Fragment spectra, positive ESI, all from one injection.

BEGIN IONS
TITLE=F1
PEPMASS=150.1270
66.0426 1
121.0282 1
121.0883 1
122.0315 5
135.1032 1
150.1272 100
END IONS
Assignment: Composition C10H16N+; not identified further. This scan alone may not settle the call. RT = 752 s CE 30.

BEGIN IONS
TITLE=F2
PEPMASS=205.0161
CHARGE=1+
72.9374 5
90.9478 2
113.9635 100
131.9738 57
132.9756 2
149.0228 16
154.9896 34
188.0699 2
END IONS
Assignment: Reads as inorganic or metal-containing ion. Estimated probability 0.80. RT = 765 s CE 30.

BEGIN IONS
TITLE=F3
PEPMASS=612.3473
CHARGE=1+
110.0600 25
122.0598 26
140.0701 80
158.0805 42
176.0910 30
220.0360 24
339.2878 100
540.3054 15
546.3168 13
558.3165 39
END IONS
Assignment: Precursor loses 3 H2O to 558.3165. Candidate ion formulas, none certain: C28H55NO11P+, score 0.65; C33H51NNaO8+, score 0.28. If right, neutral C28H54NO11P, [M+H]+. Under C28H55NO11P+: fragment formulas: 558.3165 C28H49NO8P+, 546.3168 C27H49NO8P+, 339.2878 C21H39O3+, 220.0360 C7H11NO5P+, 176.0910 C7H14NO4+, 158.0805 C7H12NO3+, 140.0701 C7H10NO2+, 122.0598 C7H8NO+, 110.0600 C6H8NO+. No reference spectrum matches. RT = 741 s CE 30.

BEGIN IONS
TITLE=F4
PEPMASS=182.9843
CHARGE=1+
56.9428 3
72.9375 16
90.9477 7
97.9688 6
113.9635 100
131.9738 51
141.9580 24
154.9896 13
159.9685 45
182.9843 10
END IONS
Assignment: Reads as inorganic or metal-containing ion. Estimated probability 0.80. RT = 764 s CE 30.

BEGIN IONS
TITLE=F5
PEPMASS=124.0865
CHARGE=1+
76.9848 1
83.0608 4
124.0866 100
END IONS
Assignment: Composition C6H10N3+; not identified further. This scan alone may not settle the call. Estimated probability 0.95. RT = 738 s CE 30.
Peak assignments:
- 124.0866: precursor
- 83.0608: C4H7N2+ (loss of C2H3N)

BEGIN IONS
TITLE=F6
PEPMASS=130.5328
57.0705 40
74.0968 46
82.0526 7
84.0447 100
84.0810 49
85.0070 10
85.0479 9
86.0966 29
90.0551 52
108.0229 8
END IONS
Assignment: No confident formula. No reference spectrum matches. RT = 762 s CE 30.

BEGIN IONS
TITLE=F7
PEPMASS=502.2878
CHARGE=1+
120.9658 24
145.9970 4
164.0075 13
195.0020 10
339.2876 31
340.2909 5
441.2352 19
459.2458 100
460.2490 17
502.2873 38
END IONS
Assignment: Composition C23H46NNaO7P+; not identified further. RT = 763 s CE 30.

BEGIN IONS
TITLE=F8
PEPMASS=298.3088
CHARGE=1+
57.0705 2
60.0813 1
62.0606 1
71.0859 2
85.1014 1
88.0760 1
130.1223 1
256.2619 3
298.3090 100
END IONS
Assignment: Composition C19H40NO+; not identified further. Estimated probability 1.00. RT = 761 s CE 30.
Peak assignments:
- 298.3090: precursor
- 130.1223: C7H16NO+ (loss of C12H24)
- 88.0760: C4H10NO+
- 85.1014: C6H13+
- 71.0859: C5H11+
- 62.0606: C2H8NO+
- 60.0813: C3H10N+
- 57.0705: C4H9+

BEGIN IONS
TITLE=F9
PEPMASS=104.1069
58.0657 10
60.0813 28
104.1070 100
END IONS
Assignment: Likely Choline, C[N+](C)(C)CCO (C5H14NO, [M]+). Likely class: Organonitrogen compounds. This scan alone may not settle the call. Estimated probability 0.87. RT = 766 s CE 30.
Ranked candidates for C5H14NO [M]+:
- Choline, C[N+](C)(C)CCO 0.87
- not listed 0.13
Peak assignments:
- 104.1070: precursor
- 60.0813: C3H10N+ protonated trimethylamine
- 58.0657: C3H8N+ dimethyliminium

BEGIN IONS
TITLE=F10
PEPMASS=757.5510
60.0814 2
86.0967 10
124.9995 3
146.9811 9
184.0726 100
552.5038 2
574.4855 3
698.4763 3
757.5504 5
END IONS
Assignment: Probably PC 34:3, C42H78NO8P, as [M+H]+. What was isolated is the M+1 isotope of that ion. Estimated probability 0.75. RT = 751 s CE 30.

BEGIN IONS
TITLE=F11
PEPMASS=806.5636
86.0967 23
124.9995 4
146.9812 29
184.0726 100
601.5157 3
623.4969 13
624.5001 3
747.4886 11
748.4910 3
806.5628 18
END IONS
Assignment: Best ion formula, uncertain: C44H82NNaO8P+. Likely class: Glycerophospholipids. Estimated probability 0.60. RT = 751 s CE 30.
Peak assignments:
- 806.5628: precursor
- 146.9812: C2H5NaO4P+
- 86.0967: C5H12N+

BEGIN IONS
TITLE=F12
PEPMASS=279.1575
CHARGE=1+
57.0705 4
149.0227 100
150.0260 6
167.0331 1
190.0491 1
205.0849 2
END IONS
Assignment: Tentatively Dibutyl phthalate, CCCCOC(=O)c1ccccc1C(=O)OCCCC or a related isomer (C16H22O4, [M+H]+). Likely class: Benzene and substituted derivatives. Estimated probability 0.55. RT = 748 s CE 30.
Ranked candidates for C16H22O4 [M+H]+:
- Dibutyl phthalate, CCCCOC(=O)c1ccccc1C(=O)OCCCC 0.55
- Diisobutyl phthalate, CC(C)COC(=O)c1ccccc1C(=O)OCC(C)C 0.11
- not listed 0.34
Peak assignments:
- 149.0227: C8H5O3+ (loss of C8H18O)
- 57.0705: C4H9+

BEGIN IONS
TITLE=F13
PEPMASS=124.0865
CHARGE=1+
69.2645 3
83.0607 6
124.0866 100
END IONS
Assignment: Composition C6H10N3+; not identified further. This scan alone may not settle the call. Estimated probability 0.96. RT = 760 s CE 30.
Peak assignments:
- 124.0866: precursor
- 83.0607: C4H7N2+ (loss of C2H3N)

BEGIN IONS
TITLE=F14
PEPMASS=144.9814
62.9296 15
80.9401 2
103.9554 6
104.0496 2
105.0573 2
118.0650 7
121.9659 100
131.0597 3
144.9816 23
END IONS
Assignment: Reads as inorganic or metal-containing ion. Estimated probability 0.80. RT = 747 s CE 30.

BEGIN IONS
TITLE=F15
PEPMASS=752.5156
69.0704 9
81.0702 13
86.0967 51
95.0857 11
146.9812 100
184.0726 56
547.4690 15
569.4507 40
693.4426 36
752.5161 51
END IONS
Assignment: Likely formula C40H76NO8P ([M+Na]+, ion C40H76NNaO8P+). Estimated probability 0.82. RT = 751 s CE 30.
Peak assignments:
- 752.5161: precursor
- 547.4690: C33H64NaO4+
- 146.9812: C2H5NaO4P+
- 95.0857: C7H11+
- 86.0967: C5H12N+
- 81.0702: C6H9+
- 69.0704: C5H9+

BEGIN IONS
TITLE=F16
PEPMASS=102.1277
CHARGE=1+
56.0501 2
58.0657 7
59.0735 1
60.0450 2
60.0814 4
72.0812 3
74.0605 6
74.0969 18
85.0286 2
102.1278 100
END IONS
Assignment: Likely Triethylamine, CCN(CC)CC (C6H15N, [M+H]+). Likely class: Organonitrogen compounds. Estimated probability 0.73. RT = 759 s CE 30.
Ranked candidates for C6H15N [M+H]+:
- Triethylamine, CCN(CC)CC 0.73
- not listed 0.27
Peak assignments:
- 102.1278: precursor
- 74.0969: C4H12N+ (loss of C2H4)
- 72.0812: C4H10N+ (loss of C2H6)
- 60.0814: C3H10N+ (loss of C3H6)
- 58.0657: C3H8N+ (loss of C3H8)

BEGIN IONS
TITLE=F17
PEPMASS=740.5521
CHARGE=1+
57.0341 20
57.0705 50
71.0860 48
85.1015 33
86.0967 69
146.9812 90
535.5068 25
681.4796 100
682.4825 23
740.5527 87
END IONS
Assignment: Probably PC O-32:1, C40H80NO7P, as [M+Na]+. Estimated probability 0.90. RT = 751 s CE 30.
Peak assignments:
- 740.5527: precursor
- 681.4796: C37H71NaO7P+ (loss of C3H9N)
- 146.9812: C2H5NaO4P+
- 86.0967: C5H12N+
- 85.1015: C6H13+
- 71.0860: C5H11+
- 57.0705: C4H9+
- 57.0341: C3H5O+

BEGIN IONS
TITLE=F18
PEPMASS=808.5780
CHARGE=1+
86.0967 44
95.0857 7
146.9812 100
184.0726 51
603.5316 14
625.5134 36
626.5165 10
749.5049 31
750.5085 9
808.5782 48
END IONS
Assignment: Likely formula C44H84NO8P ([M+Na]+, ion C44H84NNaO8P+). Likely class: Glycerophospholipids. Estimated probability 0.70. RT = 753 s CE 30.
Peak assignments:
- 808.5782: precursor
- 603.5316: C37H72NaO4+
- 146.9812: C2H5NaO4P+
- 95.0857: C7H11+
- 86.0967: C5H12N+

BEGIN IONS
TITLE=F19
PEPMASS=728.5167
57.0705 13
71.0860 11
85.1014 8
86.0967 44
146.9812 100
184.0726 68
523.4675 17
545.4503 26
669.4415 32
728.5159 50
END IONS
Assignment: Likely formula C38H76NO8P ([M+Na]+, ion C38H76NNaO8P+). Likely class: Glycerophospholipids. Estimated probability 0.72. RT = 752 s CE 30.
Peak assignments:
- 728.5159: precursor
- 523.4675: C31H64NaO4+
- 146.9812: C2H5NaO4P+
- 86.0967: C5H12N+
- 85.1014: C6H13+
- 71.0860: C5H11+
- 57.0705: C4H9+

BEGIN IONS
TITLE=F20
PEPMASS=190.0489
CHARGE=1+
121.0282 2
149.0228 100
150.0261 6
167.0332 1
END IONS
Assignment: Best ion formula, uncertain: C10H8NO3+. Estimated probability 0.57. RT = 749 s CE 30.
Peak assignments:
- 149.0228: C8H5O3+ (loss of C2H3N)

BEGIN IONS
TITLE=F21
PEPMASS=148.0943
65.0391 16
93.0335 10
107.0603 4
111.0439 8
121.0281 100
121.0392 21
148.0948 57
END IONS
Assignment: Composition C9H11N2+; not identified further. What was isolated is the M+1 isotope of that ion. RT = 750 s CE 30.

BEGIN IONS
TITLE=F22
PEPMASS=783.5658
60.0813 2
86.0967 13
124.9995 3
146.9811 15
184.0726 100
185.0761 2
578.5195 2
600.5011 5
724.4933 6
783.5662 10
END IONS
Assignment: Composition C42H82NNaO8P+; not identified further. Likely class: Glycerophospholipids. What was isolated is the M+1 isotope of that ion. Estimated probability 0.90. RT = 742 s CE 30.

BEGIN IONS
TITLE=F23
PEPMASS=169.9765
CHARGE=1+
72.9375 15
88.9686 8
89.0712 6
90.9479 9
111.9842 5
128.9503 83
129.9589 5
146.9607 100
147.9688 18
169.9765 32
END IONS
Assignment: Reads as inorganic or metal-containing ion. Estimated probability 0.80. RT = 763 s CE 30.

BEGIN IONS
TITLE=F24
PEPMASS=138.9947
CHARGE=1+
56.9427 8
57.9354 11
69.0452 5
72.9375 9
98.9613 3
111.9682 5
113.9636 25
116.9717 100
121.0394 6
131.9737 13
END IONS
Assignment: Reads as inorganic or metal-containing ion. Estimated probability 0.80. RT = 763 s CE 30.

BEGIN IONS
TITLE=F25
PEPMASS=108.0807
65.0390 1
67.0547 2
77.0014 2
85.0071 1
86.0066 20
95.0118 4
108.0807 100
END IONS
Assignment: Composition C7H10N+; not identified further. RT = 762 s CE 30.

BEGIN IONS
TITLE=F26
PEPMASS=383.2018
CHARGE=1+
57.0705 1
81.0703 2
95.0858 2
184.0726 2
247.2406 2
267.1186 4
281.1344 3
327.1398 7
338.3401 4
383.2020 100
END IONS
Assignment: Likely Tributyl citrate, CCCCOC(=O)CC(O)(CC(=O)OCCCC)C(=O)OCCCC (C18H32O7, [M+Na]+). Likely class: Carboxylic acids and derivatives. This scan alone may not settle the call. Estimated probability 0.83. RT = 748 s CE 30.
Ranked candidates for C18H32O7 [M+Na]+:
- Tributyl citrate, CCCCOC(=O)CC(O)(CC(=O)OCCCC)C(=O)OCCCC 0.83
- tris(2-methylpropyl) 2-hydroxypropane-1,2,3-tricarboxylate, CC(C)COC(=O)CC(O)(CC(=O)OCC(C)C)C(=O)OCC(C)C 0.06
- not listed 0.11
Peak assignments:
- 383.2020: precursor
- 327.1398: C14H24NaO7+ (loss of C4H8)
- 184.0726: C9H12O4+•
- 95.0858: C7H11+
- 81.0703: C6H9+
- 57.0705: C4H9+

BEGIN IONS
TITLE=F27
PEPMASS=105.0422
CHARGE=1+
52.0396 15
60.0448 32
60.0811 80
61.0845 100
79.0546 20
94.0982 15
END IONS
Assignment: Low-mass fragments fit 60.0448 C2H6NO+. No confident formula. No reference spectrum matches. RT = 761 s CE 30.

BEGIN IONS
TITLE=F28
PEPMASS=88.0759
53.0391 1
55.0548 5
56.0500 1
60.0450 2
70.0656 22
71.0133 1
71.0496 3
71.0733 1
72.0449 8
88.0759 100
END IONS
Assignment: Likely formula C4H9NO ([M+H]+, ion C4H10NO+). Estimated probability 0.80. RT = 759 s CE 30.
Peak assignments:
- 88.0759: precursor
- 72.0449: C3H6NO+ (loss of CH4)
- 71.0496: C4H7O+ (loss of NH3)
- 70.0656: C4H8N+ (loss of H2O)
- 60.0450: C2H6NO+ (loss of C2H4)
- 56.0500: C3H6N+ (loss of CH4O)

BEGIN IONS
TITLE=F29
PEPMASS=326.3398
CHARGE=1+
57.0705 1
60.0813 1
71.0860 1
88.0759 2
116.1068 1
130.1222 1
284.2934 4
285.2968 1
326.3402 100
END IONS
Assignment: Tentatively N-propyloctadecanamide, CCCCCCCCCCCCCCCCCC(=O)NCCC or a related isomer (C21H43NO, [M+H]+). Estimated probability 0.58. RT = 768 s CE 30.
Ranked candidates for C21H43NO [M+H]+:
- N-propyloctadecanamide, CCCCCCCCCCCCCCCCCC(=O)NCCC 0.58
- N-ethyl-N-methyloctadecanamide, CCCCCCCCCCCCCCCCCC(=O)N(C)CC 0.06
- N-tetradecylheptanamide, CCCCCCCCCCCCCCNC(=O)CCCCCC 0.05
- 16-methyl-N-propylheptadecanamide, CCCNC(=O)CCCCCCCCCCCCCCC(C)C 0.03
- not listed 0.28
Peak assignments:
- 326.3402: precursor
- 284.2934: C18H38NO+ (loss of C3H6)
- 130.1222: C7H16NO+ (loss of C14H28)
- 116.1068: C6H14NO+
- 88.0759: C4H10NO+
- 71.0860: C5H11+
- 60.0813: C3H10N+
- 57.0705: C4H9+

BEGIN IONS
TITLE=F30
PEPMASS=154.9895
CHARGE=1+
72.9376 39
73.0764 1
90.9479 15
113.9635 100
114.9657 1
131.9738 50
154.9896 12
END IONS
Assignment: Reads as inorganic or metal-containing ion. Estimated probability 0.80. RT = 764 s CE 30.

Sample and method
Source: Homo sapiens
Sample: time: 72 h pyruvate deprivation; material: colorectal cancer cells; treatment: nicotinamide 10 mM for 6 h, then pyruvate deprivation; strain: RKO; method: positive mode, HSS T3 reversed phase; chromatography: Reversed phase; ACQUITY UPLC HSS T3 (100 x 2.1mm,1.8um)
Data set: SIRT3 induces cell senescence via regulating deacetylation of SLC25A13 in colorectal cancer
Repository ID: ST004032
